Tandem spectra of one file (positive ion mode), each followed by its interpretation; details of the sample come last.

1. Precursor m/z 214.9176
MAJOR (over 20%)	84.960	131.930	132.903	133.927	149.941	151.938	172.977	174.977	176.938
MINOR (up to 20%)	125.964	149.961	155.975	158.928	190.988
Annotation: Reads as inorganic or metal-containing ion. Confidence 0.80. Retention 7.9 min.

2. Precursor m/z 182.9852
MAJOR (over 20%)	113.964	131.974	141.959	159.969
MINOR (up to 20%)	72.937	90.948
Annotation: Reads as inorganic or metal-containing ion. Confidence 0.80. Retention 7.9 min.

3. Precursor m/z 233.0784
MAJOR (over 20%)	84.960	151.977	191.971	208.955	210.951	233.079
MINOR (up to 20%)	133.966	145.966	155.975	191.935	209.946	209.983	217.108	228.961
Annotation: Reads as inorganic or metal-containing ion. Confidence 0.80. Retention 7.9 min.

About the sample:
Species: Homo sapiens
MS platform: Q Exactive
Sample: material: feces; extract: ethanol-water (9:1); time: day 1; method: C18 reverse phase, positive ESI, Q Exactive
